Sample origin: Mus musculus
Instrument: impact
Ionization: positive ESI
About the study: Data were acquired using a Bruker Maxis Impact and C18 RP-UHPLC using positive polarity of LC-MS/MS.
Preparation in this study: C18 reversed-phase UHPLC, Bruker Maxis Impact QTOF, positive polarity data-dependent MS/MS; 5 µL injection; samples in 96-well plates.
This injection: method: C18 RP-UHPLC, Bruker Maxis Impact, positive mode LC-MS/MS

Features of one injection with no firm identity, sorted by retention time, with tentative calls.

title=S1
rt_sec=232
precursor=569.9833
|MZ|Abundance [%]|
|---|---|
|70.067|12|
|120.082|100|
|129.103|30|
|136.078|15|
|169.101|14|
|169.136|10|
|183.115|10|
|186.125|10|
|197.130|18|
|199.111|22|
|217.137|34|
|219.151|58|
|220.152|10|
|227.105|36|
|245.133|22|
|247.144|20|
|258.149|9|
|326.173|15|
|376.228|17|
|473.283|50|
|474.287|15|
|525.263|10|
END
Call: By mass alone: 70.067 C4H8N+.

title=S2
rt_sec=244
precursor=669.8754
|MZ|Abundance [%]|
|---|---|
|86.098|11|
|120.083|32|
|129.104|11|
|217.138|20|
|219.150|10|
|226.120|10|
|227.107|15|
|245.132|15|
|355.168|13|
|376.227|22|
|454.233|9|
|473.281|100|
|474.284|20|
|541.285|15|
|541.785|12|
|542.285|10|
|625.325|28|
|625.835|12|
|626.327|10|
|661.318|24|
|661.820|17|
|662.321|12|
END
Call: By mass alone: 86.098 C5H12N+.

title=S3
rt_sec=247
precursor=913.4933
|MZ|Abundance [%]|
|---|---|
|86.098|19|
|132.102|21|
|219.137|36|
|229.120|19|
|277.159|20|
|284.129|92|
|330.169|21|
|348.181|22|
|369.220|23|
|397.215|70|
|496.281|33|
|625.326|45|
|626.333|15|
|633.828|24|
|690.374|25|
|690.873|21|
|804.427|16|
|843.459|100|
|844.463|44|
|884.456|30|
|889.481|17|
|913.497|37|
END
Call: By mass alone: 86.098 C5H12N+.

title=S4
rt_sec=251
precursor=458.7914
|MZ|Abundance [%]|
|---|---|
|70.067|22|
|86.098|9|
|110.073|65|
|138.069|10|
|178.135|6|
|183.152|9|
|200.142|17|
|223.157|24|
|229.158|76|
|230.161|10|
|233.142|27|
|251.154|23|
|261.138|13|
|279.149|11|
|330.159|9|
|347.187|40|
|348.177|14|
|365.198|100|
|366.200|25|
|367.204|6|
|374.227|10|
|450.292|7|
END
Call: By mass alone: 86.098 C5H12N+, 70.067 C4H8N+.

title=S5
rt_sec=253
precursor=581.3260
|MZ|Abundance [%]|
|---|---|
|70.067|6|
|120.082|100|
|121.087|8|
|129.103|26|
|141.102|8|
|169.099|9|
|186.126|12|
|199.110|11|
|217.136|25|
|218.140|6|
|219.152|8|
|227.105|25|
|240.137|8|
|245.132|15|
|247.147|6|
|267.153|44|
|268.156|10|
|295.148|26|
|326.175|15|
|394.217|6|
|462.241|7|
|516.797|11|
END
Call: Candidate ion formulas, none certain: C34H46KN4O2+ 0.44. By mass alone: 70.067 C4H8N+.

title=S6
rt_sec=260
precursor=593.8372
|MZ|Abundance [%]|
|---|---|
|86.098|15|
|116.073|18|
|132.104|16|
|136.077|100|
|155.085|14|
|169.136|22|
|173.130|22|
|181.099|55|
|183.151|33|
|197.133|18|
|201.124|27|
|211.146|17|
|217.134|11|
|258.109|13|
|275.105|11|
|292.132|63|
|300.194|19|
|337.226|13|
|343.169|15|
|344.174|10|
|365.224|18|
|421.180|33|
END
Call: By mass alone: 169.136 C9H17N2O+, 86.098 C5H12N+.

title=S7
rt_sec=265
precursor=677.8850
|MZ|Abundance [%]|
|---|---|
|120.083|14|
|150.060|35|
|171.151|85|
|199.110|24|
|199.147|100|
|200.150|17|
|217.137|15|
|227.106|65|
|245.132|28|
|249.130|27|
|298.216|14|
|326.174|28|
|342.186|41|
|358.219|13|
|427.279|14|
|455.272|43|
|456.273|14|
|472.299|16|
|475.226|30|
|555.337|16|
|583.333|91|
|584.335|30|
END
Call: No annotation.

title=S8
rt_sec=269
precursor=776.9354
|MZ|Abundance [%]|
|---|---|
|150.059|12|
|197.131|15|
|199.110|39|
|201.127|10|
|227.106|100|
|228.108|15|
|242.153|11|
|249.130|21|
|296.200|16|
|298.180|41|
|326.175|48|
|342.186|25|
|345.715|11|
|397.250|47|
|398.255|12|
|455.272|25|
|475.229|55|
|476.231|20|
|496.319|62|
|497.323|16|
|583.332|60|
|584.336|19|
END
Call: Not annotated.

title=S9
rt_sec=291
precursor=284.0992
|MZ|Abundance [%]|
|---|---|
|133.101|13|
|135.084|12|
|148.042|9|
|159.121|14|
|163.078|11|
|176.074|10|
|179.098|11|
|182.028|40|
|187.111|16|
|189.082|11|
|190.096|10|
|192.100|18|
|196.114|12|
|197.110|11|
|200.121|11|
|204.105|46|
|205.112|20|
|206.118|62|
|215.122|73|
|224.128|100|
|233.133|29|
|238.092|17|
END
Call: Precursor loses CH2O2 to 238.092.

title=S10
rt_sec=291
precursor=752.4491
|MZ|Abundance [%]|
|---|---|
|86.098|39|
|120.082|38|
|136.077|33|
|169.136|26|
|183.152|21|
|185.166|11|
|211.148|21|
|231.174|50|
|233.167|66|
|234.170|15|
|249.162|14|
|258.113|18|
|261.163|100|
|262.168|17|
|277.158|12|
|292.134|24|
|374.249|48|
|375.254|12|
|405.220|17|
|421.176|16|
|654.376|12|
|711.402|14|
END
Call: By mass alone: 86.098 C5H12N+.

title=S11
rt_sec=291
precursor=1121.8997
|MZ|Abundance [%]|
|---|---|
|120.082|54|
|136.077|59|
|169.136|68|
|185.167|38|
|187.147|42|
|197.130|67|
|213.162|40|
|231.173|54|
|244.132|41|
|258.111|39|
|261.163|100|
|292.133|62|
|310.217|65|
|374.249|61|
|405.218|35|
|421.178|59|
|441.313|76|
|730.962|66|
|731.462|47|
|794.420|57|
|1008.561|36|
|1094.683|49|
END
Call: By mass alone: 169.136 C9H17N2O+.

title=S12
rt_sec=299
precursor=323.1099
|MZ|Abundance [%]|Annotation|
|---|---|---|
|177.025|4||
|204.050|16|C11H10NOS+|
|205.058|18||
|206.061|5||
|220.081|100|C12H14NOS+|
|221.086|10||
|266.090|5||
END
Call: Likely formula C15H18N2O4S ([M+H]+, ion C15H19N2O4S+). Class: Carboxylic acids and derivatives.

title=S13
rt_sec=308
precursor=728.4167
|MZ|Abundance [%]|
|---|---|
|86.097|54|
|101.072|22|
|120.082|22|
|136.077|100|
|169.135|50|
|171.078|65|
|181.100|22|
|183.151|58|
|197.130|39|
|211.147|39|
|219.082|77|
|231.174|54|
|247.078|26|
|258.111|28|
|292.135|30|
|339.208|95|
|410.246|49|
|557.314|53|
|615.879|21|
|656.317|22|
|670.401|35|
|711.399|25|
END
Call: By mass alone: 101.072 C4H9N2O+, 86.097 C5H12N+.

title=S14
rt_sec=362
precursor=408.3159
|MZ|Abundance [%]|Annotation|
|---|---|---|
|95.087|7|C7H11+|
|135.118|7|C10H15+|
|145.102|10|C11H13+|
|147.117|12|C11H15+|
|149.098|20|C10H13O+|
|159.117|8|C12H15+|
|161.133|7|C12H17+|
|189.128|13|C13H17O+|
|211.151|8||
|213.166|17|C16H21+|
|227.182|7||
|229.162|7||
|247.173|8||
|261.187|10|C17H25O2+|
|285.227|10||
|319.244|11|C24H31+ loss of H11NO4|
|337.256|62|C24H33O+ loss of H9NO3|
|338.259|16||
|355.267|100|C24H35O2+ loss of 2 H2O + NH3|
|356.271|30||
|357.282|17||
|373.278|18|C24H37O3+ loss of H2O + NH3|
END
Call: Best ion formula, uncertain: C24H42NO4+. A better scan would help confirm this.
Possible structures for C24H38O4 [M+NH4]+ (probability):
3a,7k-chenodeoxy-cholic-acid, CC(CCC(=O)O)C1CCC2C3C(=O)CC4CC(O)CCC4(C)C3CCC12C (11%)
CC(CCC(=O)O)C1CCC2C3CC(=O)C4CC(O)CCC4(C)C3CCC12C (4%)
Apocholic acid, CC(CCC(=O)O)C1CCC2=C3CCC4CC(O)CCC4(C)C3CC(O)C21C (4%)
other (81%)

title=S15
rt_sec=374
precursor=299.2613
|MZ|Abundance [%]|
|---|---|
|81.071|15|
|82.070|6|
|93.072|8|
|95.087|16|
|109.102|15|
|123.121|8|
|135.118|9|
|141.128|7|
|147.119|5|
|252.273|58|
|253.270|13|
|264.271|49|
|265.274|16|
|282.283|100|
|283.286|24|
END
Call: By mass alone: 109.102 C8H13+, 95.087 C7H11+, 81.071 C6H9+.

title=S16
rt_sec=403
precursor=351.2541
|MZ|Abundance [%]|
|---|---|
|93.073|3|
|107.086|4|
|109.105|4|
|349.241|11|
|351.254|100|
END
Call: Best ion formula, uncertain: C19H36NaO4+. A better scan would help confirm this.

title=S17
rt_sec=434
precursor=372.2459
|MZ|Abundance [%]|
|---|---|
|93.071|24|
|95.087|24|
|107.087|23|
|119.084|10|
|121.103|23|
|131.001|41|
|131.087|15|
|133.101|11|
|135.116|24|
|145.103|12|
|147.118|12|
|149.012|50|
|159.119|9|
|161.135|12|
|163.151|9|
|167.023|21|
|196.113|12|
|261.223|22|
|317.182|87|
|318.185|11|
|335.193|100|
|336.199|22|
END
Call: By mass alone: 121.103 C9H13+, 107.087 C8H11+, 95.087 C7H11+, 93.071 C7H9+.

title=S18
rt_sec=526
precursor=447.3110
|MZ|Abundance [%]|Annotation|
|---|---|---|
|145.087|11|C7H13O3+|
|167.068|3|C7H12NaO3+|
|205.120|3|C11H18NaO2+|
|263.238|3|C18H31O+|
|337.205|7||
|337.274|8||
|338.214|3||
|338.276|3||
|359.261|4|C23H35O3+ loss of C2H9NaO2|
|447.311|100|precursor|
END
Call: Best ion formula, uncertain: C25H44NaO5+.
